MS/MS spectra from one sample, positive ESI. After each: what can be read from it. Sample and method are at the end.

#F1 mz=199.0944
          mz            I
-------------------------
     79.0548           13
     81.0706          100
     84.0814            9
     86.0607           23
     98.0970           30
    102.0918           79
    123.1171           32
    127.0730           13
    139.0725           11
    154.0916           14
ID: Neutral losses: C2H4O2 to 139.0725. Observed at 436 s.

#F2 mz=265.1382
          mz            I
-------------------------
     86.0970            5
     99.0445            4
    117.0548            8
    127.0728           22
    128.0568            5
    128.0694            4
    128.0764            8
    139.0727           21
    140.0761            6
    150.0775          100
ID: Likely formula C7H12N12 ([M+H]+, ion C7H13N12+). Observed at 436 s.
Chance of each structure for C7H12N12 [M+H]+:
- Nc1nc(N)nc(NCNc2nc(N)nc(N)n2)n1 (60%)
- something else (40%)

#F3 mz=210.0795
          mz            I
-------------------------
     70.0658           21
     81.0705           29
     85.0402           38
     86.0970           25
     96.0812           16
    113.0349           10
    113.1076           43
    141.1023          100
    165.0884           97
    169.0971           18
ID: Tentative composition C7H16NO4S+. This scan alone may not settle the call. Much of the strong signal is not assigned to this ion. Observed at 437 s.

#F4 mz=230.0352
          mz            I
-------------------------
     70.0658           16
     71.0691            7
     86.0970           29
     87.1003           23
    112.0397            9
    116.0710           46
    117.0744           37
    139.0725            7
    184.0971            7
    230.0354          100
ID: Low-mass fragments fit 70.0658 C4H8N+. Possible markers: 70.0658 (proline immonium). Observed at 439 s.

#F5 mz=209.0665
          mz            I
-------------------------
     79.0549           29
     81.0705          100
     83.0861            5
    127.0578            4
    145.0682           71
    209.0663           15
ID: Likely formula C8H16O2S2 ([M+H]+, ion C8H17O2S2+). Observed at 440 s.
Annotated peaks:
- m/z 209.0663 precursor
- m/z 145.0682 C7H13OS+ (loss of CH4OS)
- m/z 127.0578 C7H11S+ (loss of CH6O2S)
- m/z 83.0861 C6H11+ (loss of C2H6O2S2)
- m/z 81.0705 C6H9+ (loss of C2H8O2S2)
- m/z 79.0549 C6H7+ (loss of C2H10O2S2)

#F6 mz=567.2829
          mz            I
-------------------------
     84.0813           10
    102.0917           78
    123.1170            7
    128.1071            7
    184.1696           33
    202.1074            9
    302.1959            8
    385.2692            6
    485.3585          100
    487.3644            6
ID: Low-mass fragments fit 128.1071 C7H14NO+, 123.1170 C9H15+, 102.0917 C5H12NO+, 84.0813 C5H10N+. Observed at 441 s.

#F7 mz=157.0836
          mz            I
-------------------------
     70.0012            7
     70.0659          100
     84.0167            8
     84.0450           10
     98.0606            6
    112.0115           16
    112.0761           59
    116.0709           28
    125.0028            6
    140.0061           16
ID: Low-mass fragments fit 116.0709 C5H10NO2+, 112.0761 C6H10NO+, 98.0606 C5H8NO+, 84.0450 C4H6NO+. Observed at 442 s.

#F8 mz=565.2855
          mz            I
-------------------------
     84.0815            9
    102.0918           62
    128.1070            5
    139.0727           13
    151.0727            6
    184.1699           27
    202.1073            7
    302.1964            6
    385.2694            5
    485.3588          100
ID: Low-mass fragments fit 128.1070 C7H14NO+, 102.0918 C5H12NO+, 84.0815 C5H10N+. Observed at 443 s.

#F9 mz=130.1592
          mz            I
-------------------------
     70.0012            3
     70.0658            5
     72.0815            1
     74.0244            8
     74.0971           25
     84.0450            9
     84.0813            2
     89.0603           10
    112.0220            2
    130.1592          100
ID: Composition C8H20N+; not identified further. Observed at 445 s.

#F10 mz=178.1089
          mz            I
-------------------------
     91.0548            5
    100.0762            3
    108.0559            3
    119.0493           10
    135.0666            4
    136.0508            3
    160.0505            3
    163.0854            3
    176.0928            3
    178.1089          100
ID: Tentative composition C8H12N5+. Observed at 445 s.

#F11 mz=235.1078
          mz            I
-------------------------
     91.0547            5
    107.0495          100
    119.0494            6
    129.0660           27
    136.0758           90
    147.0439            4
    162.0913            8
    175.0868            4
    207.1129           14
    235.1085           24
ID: Tentatively cyclo(L-Tyr-Ala), CC1NC(=O)C(Cc2ccc(O)cc2)NC1=O or a related isomer (C12H14N2O3, [M+H]+). Class: Carboxylic acids and derivatives. Observed at 446 s.
Chance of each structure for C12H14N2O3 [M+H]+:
- cyclo(L-Tyr-Ala), CC1NC(=O)C(Cc2ccc(O)cc2)NC1=O (69%)
- CC(O)C1=NC(Cc2ccc(O)cc2)C(=O)N1 (in silico) (3%)
- something else (28%)
Annotated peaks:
- m/z 235.1085 precursor
- m/z 207.1129 C11H15N2O2+ (loss of CO)
- m/z 175.0868 C10H11N2O+ (loss of C2H4O2)
- m/z 162.0913 C10H12NO+ (loss of C2H3NO2)
- m/z 136.0758 C8H10NO+ (loss of C4H5NO2)
- m/z 129.0660 C5H9N2O2+ (loss of C7H6O)
- m/z 119.0494 C8H7O+ (loss of C4H8N2O2)
- m/z 107.0495 C7H7O+ (loss of C5H8N2O2)
- m/z 91.0547 C7H7+ (loss of C5H8N2O3)

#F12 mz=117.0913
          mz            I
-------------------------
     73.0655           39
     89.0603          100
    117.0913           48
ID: [M+H-H2O]+ of C6H14O3, probably 2-(2-Ethoxyethoxy)ethanol, CCOCCOCCO. Class: Organooxygen compounds. Observed at 447 s.
Chance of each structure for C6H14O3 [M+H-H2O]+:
- 2-(2-Ethoxyethoxy)ethanol, CCOCCOCCO (75%)
- something else (25%)
Annotated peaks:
- m/z 117.0913 precursor
- m/z 89.0603 C4H9O2+ (loss of C2H4)
- m/z 73.0655 C4H9O+ (loss of C2H4O)

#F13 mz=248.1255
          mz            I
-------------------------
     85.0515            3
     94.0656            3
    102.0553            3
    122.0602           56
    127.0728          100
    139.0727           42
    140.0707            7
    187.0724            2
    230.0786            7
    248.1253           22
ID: Tentative formulas, best first: C12H19NNaO3+ 0.09. Low-mass fragments fit 140.0707 C7H10NO2+, 122.0602 C7H8NO+. Observed at 447 s.

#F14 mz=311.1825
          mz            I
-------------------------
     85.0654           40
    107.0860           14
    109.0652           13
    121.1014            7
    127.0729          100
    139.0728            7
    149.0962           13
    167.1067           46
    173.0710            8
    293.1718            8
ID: Low-mass fragments fit 121.1014 C9H13+, 109.0652 C7H9O+, 107.0860 C8H11+, 85.0654 C5H9O+. Observed at 448 s.

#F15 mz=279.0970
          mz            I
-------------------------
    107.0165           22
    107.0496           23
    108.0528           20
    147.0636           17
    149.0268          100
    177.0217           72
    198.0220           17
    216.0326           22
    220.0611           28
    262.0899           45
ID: Likely calcium adduct ion: CaC13H21NOS+. Observed at 449 s.

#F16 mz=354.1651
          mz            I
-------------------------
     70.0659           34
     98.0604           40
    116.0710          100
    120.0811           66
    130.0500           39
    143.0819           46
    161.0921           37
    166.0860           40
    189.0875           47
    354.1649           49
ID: [M+H]+ of C16H23N3O6; probably Ser-Thr-Phe, CC(O)C(NC(=O)C(N)CO)C(=O)NC(Cc1ccccc1)C(=O)O or a near isomer. Observed at 450 s.
Chance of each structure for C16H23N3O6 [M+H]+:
- Ser-Thr-Phe, CC(O)C(NC(=O)C(N)CO)C(=O)NC(Cc1ccccc1)C(=O)O (70%)
- something else (30%)
Annotated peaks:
- m/z 354.1649 precursor
- m/z 189.0875 C7H13N2O4+ (loss of C9H11NO2)
- m/z 166.0860 C9H12NO2+ (loss of C7H12N2O4)
- m/z 161.0921 C6H13N2O3+ (loss of C10H11NO3)
- m/z 143.0819 C6H11N2O2+
- m/z 130.0500 C5H8NO3+
- m/z 120.0811 C8H10N+
- m/z 116.0710 C5H10NO2+
- m/z 98.0604 C5H8NO+
- m/z 70.0659 C4H8N+

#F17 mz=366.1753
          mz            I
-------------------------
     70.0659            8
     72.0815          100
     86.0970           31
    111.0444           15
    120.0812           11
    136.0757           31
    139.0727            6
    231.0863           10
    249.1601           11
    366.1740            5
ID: Low-mass fragments fit 136.0757 C8H10NO+, 120.0812 C8H10N+, 111.0444 C6H7O2+, 86.0970 C5H12N+, 72.0815 C4H10N+, 70.0659 C4H8N+. Possible markers: 136.0757 (tyrosine immonium), 86.0970 (leucine or isoleucine immonium). Observed at 451 s.

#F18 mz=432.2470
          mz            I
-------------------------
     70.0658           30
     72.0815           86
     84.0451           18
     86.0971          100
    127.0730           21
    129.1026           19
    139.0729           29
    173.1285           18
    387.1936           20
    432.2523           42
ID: Low-mass fragments fit 129.1026 C6H13N2O+, 86.0971 C5H12N+, 84.0451 C4H6NO+, 72.0815 C4H10N+, 70.0658 C4H8N+. Possible markers: 86.0971 (leucine or isoleucine immonium), 84.0451 (glutamate or glutamine fragment), 70.0658 (proline immonium). Observed at 452 s.

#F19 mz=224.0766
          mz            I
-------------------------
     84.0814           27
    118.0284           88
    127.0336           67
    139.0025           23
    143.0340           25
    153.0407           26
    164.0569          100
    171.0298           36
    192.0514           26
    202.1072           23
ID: Tentative composition C7H14NO7+. The call may need more than this one scan. Observed at 453 s.

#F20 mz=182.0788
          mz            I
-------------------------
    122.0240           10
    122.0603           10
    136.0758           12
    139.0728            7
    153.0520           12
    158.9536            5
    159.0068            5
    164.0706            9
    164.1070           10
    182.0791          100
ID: Tentative composition C7H13NNaO3+. Observed at 453 s.

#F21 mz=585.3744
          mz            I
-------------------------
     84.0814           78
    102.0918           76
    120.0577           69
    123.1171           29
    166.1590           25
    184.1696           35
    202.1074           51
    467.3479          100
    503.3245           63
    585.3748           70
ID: Likely formula C30H52N2O9 ([M+H]+, ion C30H53N2O9+). This scan alone may not settle the call. Observed at 453 s.
Chance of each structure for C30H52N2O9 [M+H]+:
- CC1(C)CC(O)CC(C)(C)N1CCOC(=O)CCC(=O)OC1CC(C)(C)N(CCOC(=O)CCC(=O)O)C(C)(C)C1 (in silico) (12%)
- something else (88%)
Annotated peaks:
- m/z 585.3748 precursor
- m/z 503.3245 C26H47O9+ (loss of C4H6N2)
- m/z 467.3479 C26H47N2O5+ (loss of C4H6O4)
- m/z 202.1074 C9H16NO4+
- m/z 184.1696 C11H22NO+
- m/z 166.1590 C11H20N+
- m/z 123.1171 C9H15+
- m/z 120.0577 C8H8O+•
- m/z 102.0918 C5H12NO+
- m/z 84.0814 C5H10N+

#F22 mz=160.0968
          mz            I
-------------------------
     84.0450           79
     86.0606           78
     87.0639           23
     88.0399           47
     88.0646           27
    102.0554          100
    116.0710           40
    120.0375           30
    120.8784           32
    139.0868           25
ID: Likely formula C7H13NO3 ([M+H]+, ion C7H14NO3+). Observed at 455 s.
Annotated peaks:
- m/z 116.0710 C5H10NO2+ (loss of C2H4O)
- m/z 102.0554 C4H8NO2+ (loss of C3H6O)
- m/z 88.0399 C3H6NO2+ (loss of C4H8O)
- m/z 86.0606 C4H8NO+ (loss of C3H6O2)
- m/z 84.0450 C4H6NO+ (loss of C3H8O2)

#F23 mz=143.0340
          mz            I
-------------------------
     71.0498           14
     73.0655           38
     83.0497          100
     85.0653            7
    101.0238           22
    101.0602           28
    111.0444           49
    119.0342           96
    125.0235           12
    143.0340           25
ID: Composition C6H7O4+; not identified further. Observed at 456 s.

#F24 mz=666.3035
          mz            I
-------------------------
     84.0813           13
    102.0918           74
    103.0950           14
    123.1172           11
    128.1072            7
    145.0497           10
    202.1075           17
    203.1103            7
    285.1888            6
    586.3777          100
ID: Low-mass fragments fit 128.1072 C7H14NO+, 123.1172 C9H15+, 102.0918 C5H12NO+, 84.0813 C5H10N+. Observed at 456 s.

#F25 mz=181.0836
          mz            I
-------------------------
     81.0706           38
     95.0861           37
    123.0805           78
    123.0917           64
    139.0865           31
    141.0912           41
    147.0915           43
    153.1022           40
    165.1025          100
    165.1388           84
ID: Low-mass fragments fit 141.0912 C8H13O2+, 123.0917 C7H11N2+, 95.0861 C7H11+, 81.0706 C6H9+. Observed at 457 s.

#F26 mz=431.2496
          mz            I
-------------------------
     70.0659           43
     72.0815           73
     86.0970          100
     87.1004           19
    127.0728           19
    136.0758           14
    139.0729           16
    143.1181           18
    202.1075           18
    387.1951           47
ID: Likely formula C19H34N4O7 ([M+H]+, ion C19H35N4O7+). This scan alone may not settle the call. Observed at 457 s.
Annotated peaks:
- m/z 202.1075 C9H16NO4+
- m/z 143.1181 C7H15N2O+
- m/z 136.0758 C8H10NO+
- m/z 86.0970 C5H12N+
- m/z 72.0815 C4H10N+
- m/z 70.0659 C4H8N+

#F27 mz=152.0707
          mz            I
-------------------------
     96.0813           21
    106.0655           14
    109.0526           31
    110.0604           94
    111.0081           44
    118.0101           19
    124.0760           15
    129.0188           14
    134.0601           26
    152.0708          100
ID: Likely formula C8H9NO2 ([M+H]+, ion C8H10NO2+). Observed at 458 s.
Chance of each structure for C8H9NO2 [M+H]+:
- Acetaminophen, CC(=O)Nc1ccc(O)cc1 (44%)
- 2-methyl-3-(2-methyl-1,3-oxazol-4-yl)prop-2-enal, CC(C=O)=Cc1coc(C)n1 (6%)
- something else (50%)
Annotated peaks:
- m/z 152.0708 precursor
- m/z 134.0601 C8H8NO+ (loss of H2O)
- m/z 124.0760 C7H10NO+ (loss of CO)
- m/z 110.0604 C6H8NO+ (loss of C2H2O)
- m/z 109.0526 C6H7NO+•
- m/z 106.0655 C7H8N+ (loss of CH2O2)
- m/z 96.0813 C6H10N+ (loss of C2O2)

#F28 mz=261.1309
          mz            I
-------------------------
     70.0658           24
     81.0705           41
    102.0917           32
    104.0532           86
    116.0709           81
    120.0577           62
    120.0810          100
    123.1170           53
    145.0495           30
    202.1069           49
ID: Low-mass fragments fit 123.1170 C9H15+, 120.0810 C8H10N+, 116.0709 C5H10NO2+, 102.0917 C5H12NO+, 81.0705 C6H9+. Possible markers: 120.0810 (phenylalanine immonium). Observed at 459 s.

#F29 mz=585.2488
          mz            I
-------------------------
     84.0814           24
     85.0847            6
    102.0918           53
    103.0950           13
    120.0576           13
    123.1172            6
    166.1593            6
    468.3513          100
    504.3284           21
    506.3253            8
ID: Low-mass fragments fit 166.1593 C11H20N+, 123.1172 C9H15+, 102.0918 C5H12NO+, 84.0814 C5H10N+. Possible markers: 84.0814 (lysine or pipecolate immonium). Observed at 460 s.

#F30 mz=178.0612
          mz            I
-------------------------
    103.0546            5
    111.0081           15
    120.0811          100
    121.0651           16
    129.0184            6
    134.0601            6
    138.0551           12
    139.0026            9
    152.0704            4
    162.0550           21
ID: Low-mass fragments fit 121.0651 C8H9O+, 111.0081 C5H3O3+, 103.0546 C8H7+. Observed at 460 s.

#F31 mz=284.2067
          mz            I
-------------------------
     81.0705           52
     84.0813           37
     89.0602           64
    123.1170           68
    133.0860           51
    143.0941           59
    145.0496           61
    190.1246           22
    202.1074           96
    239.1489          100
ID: Composition C12H30NO6+; not identified further. Class: Organooxygen compounds. This scan alone may not settle the call. Observed at 461 s.
Annotated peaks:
- m/z 239.1489 C10H23O6+ (loss of C2H7N)
- m/z 145.0496 C6H9O4+ (loss of C6H21NO2)
- m/z 133.0860 C6H13O3+ (loss of C6H17NO3)
- m/z 123.1170 C9H15+ (loss of C3H15NO6)
- m/z 89.0602 C4H9O2+ (loss of C8H21NO4)
- m/z 81.0705 C6H9+

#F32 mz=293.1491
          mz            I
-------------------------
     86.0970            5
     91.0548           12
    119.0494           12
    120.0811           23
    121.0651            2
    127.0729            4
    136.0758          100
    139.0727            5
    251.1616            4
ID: Likely formula C15H20N2O4 ([M+H]+, ion C15H21N2O4+). Class: Carboxylic acids and derivatives. Observed at 461 s.
Chance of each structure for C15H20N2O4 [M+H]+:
- NC(Cc1ccc(O)cc1)C(=O)NC1(C(=O)O)CCCC1 (31%)
- CC1CCN(C(=O)C(N)Cc2ccc(O)cc2)C1C(=O)O (4%)
- something else (65%)
Annotated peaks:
- m/z 136.0758 C8H10NO+ (loss of C7H11NO3)
- m/z 120.0811 C8H10N+ (loss of C7H11NO4)
- m/z 119.0494 C8H7O+ (loss of C7H14N2O3)
- m/z 91.0548 C7H7+
- m/z 86.0970 C5H12N+

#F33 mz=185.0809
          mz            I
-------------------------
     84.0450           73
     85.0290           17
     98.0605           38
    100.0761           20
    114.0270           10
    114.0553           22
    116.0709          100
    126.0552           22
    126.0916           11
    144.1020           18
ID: Tentative composition C9H13O4+. Much of the strong signal is not assigned to this ion. Observed at 462 s.

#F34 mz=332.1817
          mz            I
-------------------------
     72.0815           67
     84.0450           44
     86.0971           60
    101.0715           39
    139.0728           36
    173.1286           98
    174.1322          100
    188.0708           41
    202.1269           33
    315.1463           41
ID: Likely formula C14H25N3O6 ([M+H]+, ion C14H26N3O6+). This scan alone may not settle the call. Observed at 462 s.
Annotated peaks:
- m/z 188.0708 C11H10NO2+ (loss of C3H16N2O4)
- m/z 173.1286 C8H17N2O2+ (loss of C6H9NO4)
- m/z 101.0715 C4H9N2O+
- m/z 86.0971 C5H12N+
- m/z 84.0450 C4H6NO+
- m/z 72.0815 C4H10N+

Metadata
Organism listed for the study: Streptomyces
MS platform: Q Exactive
Sample: extract: methanol
Data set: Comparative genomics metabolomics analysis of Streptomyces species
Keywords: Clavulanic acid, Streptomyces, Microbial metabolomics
